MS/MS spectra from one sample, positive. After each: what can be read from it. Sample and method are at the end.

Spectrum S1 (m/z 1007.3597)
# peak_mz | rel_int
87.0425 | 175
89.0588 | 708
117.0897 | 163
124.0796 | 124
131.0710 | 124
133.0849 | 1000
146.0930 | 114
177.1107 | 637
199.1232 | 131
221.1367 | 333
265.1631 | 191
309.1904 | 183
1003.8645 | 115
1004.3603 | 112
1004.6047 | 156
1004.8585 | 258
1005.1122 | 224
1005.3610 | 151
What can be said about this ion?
Low-mass fragments fit 131.0710 C6H11O3+, 89.0588 C4H9O2+. Often a marker: 89.0588 (polyethylene glycol unit); isomers are possible. No formula scored well. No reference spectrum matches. Observed at 271 s.

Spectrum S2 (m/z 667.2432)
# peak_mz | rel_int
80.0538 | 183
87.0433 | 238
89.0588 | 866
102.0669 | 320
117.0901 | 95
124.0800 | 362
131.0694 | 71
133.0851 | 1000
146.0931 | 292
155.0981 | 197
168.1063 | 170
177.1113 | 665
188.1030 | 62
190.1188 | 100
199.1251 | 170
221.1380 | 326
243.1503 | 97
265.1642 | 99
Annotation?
Low-mass fragments fit 89.0588 C4H9O2+, 87.0433 C4H7O2+. Often a marker: 89.0588 (polyethylene glycol unit); isomers are possible. No formula scored well. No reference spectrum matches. Observed at 273 s.

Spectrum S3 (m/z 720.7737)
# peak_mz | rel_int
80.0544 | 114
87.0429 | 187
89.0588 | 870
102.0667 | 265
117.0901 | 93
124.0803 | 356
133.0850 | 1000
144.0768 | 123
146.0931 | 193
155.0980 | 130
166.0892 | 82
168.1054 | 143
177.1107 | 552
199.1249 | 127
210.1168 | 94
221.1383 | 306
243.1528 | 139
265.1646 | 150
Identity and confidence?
Low-mass fragments fit 89.0588 C4H9O2+, 87.0429 C4H7O2+. Often a marker: 89.0588 (polyethylene glycol unit); isomers are possible. No formula scored well. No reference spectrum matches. Observed at 274 s.

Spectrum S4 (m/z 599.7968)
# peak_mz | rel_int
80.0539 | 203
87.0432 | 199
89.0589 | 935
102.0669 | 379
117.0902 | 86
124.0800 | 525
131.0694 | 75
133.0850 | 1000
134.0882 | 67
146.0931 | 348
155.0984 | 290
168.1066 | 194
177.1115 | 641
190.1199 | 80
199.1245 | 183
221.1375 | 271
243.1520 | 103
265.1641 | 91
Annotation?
Low-mass fragments fit 89.0589 C4H9O2+, 87.0432 C4H7O2+. Often a marker: 89.0589 (polyethylene glycol unit); isomers are possible. No formula scored well. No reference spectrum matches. Observed at 273 s.

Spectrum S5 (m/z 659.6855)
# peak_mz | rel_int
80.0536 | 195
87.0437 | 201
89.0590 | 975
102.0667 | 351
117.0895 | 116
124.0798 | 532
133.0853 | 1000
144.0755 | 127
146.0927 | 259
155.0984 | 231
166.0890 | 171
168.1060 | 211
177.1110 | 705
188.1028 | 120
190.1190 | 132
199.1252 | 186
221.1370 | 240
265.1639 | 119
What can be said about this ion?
Low-mass fragments fit 144.0755 C5H10N3O2+, 89.0590 C4H9O2+, 87.0437 C4H7O2+. Often a marker: 89.0590 (polyethylene glycol unit); isomers are possible. No formula scored well. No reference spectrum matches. Observed at 276 s.

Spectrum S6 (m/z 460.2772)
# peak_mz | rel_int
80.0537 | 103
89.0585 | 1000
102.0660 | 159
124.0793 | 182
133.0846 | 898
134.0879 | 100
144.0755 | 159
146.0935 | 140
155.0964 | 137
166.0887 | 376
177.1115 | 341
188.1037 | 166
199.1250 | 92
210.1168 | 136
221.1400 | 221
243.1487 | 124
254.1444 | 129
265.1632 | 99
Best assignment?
Low-mass fragments fit 144.0755 C5H10N3O2+, 89.0585 C4H9O2+. Often a marker: 89.0585 (polyethylene glycol unit); isomers are possible. No formula scored well. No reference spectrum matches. Observed at 227 s.

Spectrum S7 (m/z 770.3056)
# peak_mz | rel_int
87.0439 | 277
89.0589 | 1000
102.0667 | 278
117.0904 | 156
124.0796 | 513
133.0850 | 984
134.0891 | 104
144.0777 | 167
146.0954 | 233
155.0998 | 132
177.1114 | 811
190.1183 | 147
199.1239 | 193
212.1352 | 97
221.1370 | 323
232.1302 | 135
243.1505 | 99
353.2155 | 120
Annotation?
Low-mass fragments fit 146.0954 C10H12N+, 89.0589 C4H9O2+, 87.0439 C4H7O2+. Often a marker: 89.0589 (polyethylene glycol unit); isomers are possible. No formula scored well. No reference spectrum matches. Observed at 276 s.

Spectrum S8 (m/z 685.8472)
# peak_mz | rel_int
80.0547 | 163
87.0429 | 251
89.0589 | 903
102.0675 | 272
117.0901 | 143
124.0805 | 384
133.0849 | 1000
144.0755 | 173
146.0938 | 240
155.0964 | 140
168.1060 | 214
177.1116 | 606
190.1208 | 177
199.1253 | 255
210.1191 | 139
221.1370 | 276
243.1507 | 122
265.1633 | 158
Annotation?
Low-mass fragments fit 144.0755 C5H10N3O2+, 89.0589 C4H9O2+, 87.0429 C4H7O2+. Often a marker: 89.0589 (polyethylene glycol unit); isomers are possible. No formula scored well. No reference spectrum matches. Observed at 277 s.

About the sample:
Sample origin: Homo sapiens
Instrument: maXis
Study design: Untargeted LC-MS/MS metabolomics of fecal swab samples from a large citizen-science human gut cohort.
Material: feces
Clinical group: healthy
Extract: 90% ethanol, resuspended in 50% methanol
Study: AmericanGut3K dataset
Tags: Fecal
